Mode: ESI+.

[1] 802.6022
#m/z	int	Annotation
227.2010	1.00	C14H27O2+
228.2052	0.15
277.2172	0.10	C18H29O2+
Annotation: [M+NH4]+ of C44H80O11; probably CCCCCCCCCCCC(=O)OCCOCCOCCOCCOCCOCCOCCOCCOCCOc1ccc(CCCCCCCC)cc1 or a near isomer. Likely class: Benzene and substituted derivatives. Confidence 0.75. Elutes at 35.5 min.
Possible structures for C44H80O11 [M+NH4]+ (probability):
CCCCCCCCCCCC(=O)OCCOCCOCCOCCOCCOCCOCCOCCOCCOc1ccc(CCCCCCCC)cc1, p=0.75
something else, p=0.25

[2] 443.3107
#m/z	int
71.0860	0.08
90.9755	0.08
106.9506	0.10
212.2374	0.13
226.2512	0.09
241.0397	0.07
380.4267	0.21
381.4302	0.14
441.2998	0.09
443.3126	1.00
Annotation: Small ions: 71.0860 C5H11+. Formula: undetermined. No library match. Elutes at 35.5 min.

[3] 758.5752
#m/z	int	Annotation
227.2015	1.00	C14H27O2+
228.2046	0.17
277.2167	0.09	C18H29O2+
Annotation: [M+NH4]+ of C42H76O10; probably CCCCCCCCCCCC(=O)OCCOCCOCCOCCOCCOCCOCCOCCOc1ccc(CCCCCCCC)cc1 or a near isomer. Confidence 0.77. Elutes at 35.7 min.
Possible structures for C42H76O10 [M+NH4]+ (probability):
CCCCCCCCCCCC(=O)OCCOCCOCCOCCOCCOCCOCCOCCOc1ccc(CCCCCCCC)cc1, p=0.77
something else, p=0.23

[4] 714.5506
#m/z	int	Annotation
227.2013	1.00	C14H27O2+
228.2039	0.22
277.2166	0.06	C18H29O2+
Annotation: [M+NH4]+ of C40H72O9; probably CCCCCCCCCCCC(=O)OCCOCCOCCOCCOCCOCCOCCOc1ccc(CCCCCCCC)cc1 or a near isomer. Confidence 0.72. Elutes at 35.8 min.
Possible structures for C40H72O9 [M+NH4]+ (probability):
CCCCCCCCCCCC(=O)OCCOCCOCCOCCOCCOCCOCCOc1ccc(CCCCCCCC)cc1, p=0.72
something else, p=0.28

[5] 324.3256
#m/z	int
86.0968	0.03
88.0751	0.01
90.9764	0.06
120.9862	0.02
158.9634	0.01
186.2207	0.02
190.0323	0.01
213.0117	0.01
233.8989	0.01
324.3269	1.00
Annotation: Best ion formula, uncertain: C21H42NO+. Elutes at 35.9 min.

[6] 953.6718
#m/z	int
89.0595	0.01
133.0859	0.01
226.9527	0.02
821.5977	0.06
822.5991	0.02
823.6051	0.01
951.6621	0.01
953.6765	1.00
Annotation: Small ions: 133.0859 C6H13O3+, 89.0595 C4H9O2+. Often a marker: 89.0595 (polyethylene glycol unit); isomers are possible. Formula: undetermined. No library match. Elutes at 36.4 min.

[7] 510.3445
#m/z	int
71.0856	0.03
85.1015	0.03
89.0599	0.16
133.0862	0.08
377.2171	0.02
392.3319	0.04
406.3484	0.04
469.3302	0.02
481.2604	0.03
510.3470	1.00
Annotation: Small ions: 133.0862 C6H13O3+, 89.0599 C4H9O2+, 85.1015 C6H13+, 71.0856 C5H11+. Often a marker: 133.0862 (polyethylene glycol unit), 89.0599 (polyethylene glycol unit); isomers are possible. Formula: undetermined. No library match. Elutes at 36.5 min.

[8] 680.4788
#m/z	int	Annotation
495.2670	0.55	C30H40O4P+
496.2708	0.19
551.3300	1.00	C34H48O4P+
552.3328	0.39
553.3373	0.07
607.3925	0.73	C38H56O4P+
608.3957	0.31
609.3978	0.07
663.4549	0.20	C42H64O4P+
664.4587	0.09
Annotation: Likely Tris(2,4-di-tert-butylphenyl)phosphate, CC(C)(C)c1ccc(OP(=O)(Oc2ccc(C(C)(C)C)cc2C(C)(C)C)Oc2ccc(C(C)(C)C)cc2C(C)(C)C)c(C(C)(C)C)c1 (C42H63O4P, [M+NH4]+). Likely class: Organic phosphoric acids and derivatives. Confidence 0.80. Elutes at 36.8 min.
Possible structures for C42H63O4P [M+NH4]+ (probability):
Tris(2,4-di-tert-butylphenyl)phosphate, CC(C)(C)c1ccc(OP(=O)(Oc2ccc(C(C)(C)C)cc2C(C)(C)C)Oc2ccc(C(C)(C)C)cc2C(C)(C)C)c(C(C)(C)C)c1, p=0.80
something else, p=0.20

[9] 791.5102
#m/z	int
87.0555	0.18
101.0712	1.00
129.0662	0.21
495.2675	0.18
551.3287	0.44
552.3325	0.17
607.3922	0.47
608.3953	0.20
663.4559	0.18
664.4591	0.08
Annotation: Small ions: 129.0662 C5H9N2O2+, 101.0712 C4H9N2O+, 87.0555 C3H7N2O+. Formula: undetermined. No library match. Elutes at 36.9 min.

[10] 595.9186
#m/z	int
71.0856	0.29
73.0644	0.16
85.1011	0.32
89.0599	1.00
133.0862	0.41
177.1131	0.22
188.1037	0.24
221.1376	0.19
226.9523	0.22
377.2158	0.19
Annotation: Small ions: 133.0862 C6H13O3+, 89.0599 C4H9O2+, 85.1011 C6H13+, 71.0856 C5H11+. Often a marker: 133.0862 (polyethylene glycol unit), 89.0599 (polyethylene glycol unit); isomers are possible. Formula: undetermined. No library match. Elutes at 36.9 min.

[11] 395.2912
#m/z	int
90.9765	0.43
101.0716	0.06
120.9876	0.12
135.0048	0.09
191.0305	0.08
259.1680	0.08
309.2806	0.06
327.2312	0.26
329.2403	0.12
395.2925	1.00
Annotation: Mass differences fit C5H8 to 327.2312. Small ions: 101.0716 C4H9N2O+. Formula: undetermined. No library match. Elutes at 37.0 min.

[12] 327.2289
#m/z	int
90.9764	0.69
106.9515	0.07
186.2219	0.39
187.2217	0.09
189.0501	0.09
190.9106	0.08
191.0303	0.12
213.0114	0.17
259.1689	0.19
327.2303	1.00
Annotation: Formula: undetermined. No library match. Elutes at 37.0 min.

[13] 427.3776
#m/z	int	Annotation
71.0850	0.16	C5H11+
90.9768	1.00
121.1016	0.16	C9H13+
139.1121	0.28	C9H15O+
158.9640	0.22
185.1183	0.41	C10H17O3+
186.1187	0.07
203.1285	0.53	C10H19O4+
226.9523	0.24
294.9393	0.06
Annotation: C26H51O4+; most likely C26H50O4 as [M+H]+. No structure assigned. Likely class: Fatty Acyls. Confidence 0.97. Elutes at 37.5 min.
Possible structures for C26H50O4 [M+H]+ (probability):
Dioctyl sebacate, CCCCCCCCOC(=O)CCCCCCCCC(=O)OCCCCCCCC, p=0.18
bis (2ethylhexyl) sebacate, CCCCC(CC)COC(=O)CCCCCCCCC(=O)OCC(CC)CCCC, p=0.10
bis(2,2,4-trimethylpentyl) decanedioate, CC(C)CC(C)(C)COC(=O)CCCCCCCCC(=O)OCC(C)(C)CC(C)C, p=0.06
bis(6-methylheptyl) decanedioate, CC(C)CCCCCOC(=O)CCCCCCCCC(=O)OCCCCCC(C)C, p=0.04
something else, p=0.62

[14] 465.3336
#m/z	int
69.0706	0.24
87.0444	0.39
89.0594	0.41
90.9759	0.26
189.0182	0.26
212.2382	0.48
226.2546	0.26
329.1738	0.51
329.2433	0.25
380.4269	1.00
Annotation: Small ions: 89.0594 C4H9O2+, 87.0444 C4H7O2+, 69.0706 C5H9+. Often a marker: 89.0594 (polyethylene glycol unit); isomers are possible. Formula: undetermined. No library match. Elutes at 37.5 min.

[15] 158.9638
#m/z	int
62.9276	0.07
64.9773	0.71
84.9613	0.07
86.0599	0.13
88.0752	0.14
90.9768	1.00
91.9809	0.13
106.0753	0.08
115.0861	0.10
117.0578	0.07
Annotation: Reads as inorganic or metal-containing ion. This scan alone may not settle the call. Confidence 0.78. Elutes at 37.9 min.

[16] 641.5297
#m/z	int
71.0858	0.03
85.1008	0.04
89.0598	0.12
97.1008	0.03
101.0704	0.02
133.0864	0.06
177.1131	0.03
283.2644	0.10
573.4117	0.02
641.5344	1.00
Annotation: Small ions: 133.0864 C6H13O3+, 97.1008 C7H13+, 89.0598 C4H9O2+, 85.1008 C6H13+, 71.0858 C5H11+. Often a marker: 133.0864 (polyethylene glycol unit), 89.0598 (polyethylene glycol unit); isomers are possible. Formula: undetermined. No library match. Elutes at 38.0 min.

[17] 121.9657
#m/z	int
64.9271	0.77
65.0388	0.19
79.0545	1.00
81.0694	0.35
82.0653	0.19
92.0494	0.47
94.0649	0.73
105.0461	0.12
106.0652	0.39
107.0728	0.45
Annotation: Formula: undetermined. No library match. Elutes at 38.1 min.

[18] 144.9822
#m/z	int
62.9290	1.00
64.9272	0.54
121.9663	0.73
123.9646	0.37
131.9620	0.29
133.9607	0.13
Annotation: Reads as inorganic or metal-containing ion. Confidence 0.80. Elutes at 38.1 min.

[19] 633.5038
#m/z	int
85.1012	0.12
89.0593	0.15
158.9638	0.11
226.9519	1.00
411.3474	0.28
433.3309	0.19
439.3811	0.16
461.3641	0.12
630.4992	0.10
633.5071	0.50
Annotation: Composition C37H70NaO6+; not identified further. Elutes at 38.1 min.

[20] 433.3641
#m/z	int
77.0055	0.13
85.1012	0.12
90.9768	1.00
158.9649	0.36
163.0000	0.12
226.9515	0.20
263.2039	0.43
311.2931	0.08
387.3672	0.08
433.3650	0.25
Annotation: Small ions: 85.1012 C6H13+. Formula: undetermined. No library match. Elutes at 38.3 min.

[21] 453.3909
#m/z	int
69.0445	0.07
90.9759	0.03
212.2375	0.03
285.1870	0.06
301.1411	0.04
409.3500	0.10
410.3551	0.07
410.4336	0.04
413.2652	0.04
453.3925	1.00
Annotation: Best ion formula, uncertain: C26H54NaO4+. This ion alone may not settle the call. Elutes at 38.4 min.

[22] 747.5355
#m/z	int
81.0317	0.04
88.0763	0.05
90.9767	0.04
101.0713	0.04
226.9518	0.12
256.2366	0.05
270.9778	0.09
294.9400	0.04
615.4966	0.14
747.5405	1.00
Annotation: Mass differences fit C5H8O4 to 615.4966. Small ions: 101.0713 C4H9N2O+, 88.0763 C4H10NO+. Formula: undetermined. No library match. Elutes at 38.5 min.

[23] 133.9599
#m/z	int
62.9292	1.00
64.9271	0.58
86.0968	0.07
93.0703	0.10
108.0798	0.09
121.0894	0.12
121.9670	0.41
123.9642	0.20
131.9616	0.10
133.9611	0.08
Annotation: Reads as inorganic or metal-containing ion. Confidence 0.80. Elutes at 38.6 min.

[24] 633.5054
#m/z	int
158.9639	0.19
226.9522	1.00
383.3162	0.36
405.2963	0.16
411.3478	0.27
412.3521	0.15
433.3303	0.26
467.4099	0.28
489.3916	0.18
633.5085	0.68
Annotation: Composition C37H70NaO6+; not identified further. This scan alone may not settle the call. Elutes at 38.9 min.

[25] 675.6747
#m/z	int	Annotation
83.0851	0.07	C6H11+
303.3053	0.27	C22H39+
304.3072	0.08
321.3158	0.36	C22H41O+
322.3191	0.07
338.3429	1.00	C22H44NO+
339.3459	0.20
385.2395	0.24
611.4311	0.11
673.5256	0.10
Annotation: Best ion formula, uncertain: C44H87N2O2+. Confidence 0.83. Elutes at 39.3 min.

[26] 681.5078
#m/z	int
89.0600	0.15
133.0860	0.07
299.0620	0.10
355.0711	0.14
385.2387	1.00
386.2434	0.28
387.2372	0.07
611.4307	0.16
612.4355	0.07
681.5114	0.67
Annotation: Small ions: 133.0860 C6H13O3+, 89.0600 C4H9O2+. Formula: undetermined. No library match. Elutes at 39.3 min.

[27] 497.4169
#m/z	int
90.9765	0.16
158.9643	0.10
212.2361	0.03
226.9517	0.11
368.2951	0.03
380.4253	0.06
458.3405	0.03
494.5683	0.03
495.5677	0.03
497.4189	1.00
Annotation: Formula: undetermined. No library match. Elutes at 39.5 min.

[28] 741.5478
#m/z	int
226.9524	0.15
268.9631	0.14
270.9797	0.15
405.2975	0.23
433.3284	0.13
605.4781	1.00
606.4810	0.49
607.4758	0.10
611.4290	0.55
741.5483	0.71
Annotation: Formula: undetermined. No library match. Elutes at 39.7 min.

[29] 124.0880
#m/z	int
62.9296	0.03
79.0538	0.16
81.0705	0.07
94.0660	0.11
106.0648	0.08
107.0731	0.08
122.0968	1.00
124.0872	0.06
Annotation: Small ions: 81.0705 C6H9+, 79.0538 C6H7+. Formula: undetermined. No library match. Elutes at 39.7 min.

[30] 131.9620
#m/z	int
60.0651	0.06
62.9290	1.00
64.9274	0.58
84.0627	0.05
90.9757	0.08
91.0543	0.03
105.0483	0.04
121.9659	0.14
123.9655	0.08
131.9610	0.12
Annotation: Reads as inorganic or metal-containing ion. Confidence 0.80. Elutes at 39.8 min.

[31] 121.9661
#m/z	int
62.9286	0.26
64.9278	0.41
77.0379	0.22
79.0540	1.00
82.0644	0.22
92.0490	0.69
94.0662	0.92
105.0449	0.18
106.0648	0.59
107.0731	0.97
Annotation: Formula: undetermined. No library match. Elutes at 40.0 min.

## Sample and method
Species: Pseudomonas putida
Acquired on: maXis
Preparation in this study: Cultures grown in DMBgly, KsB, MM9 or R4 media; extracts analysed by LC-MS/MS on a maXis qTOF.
Strain: BW11M1
Medium: DMBgly
Title: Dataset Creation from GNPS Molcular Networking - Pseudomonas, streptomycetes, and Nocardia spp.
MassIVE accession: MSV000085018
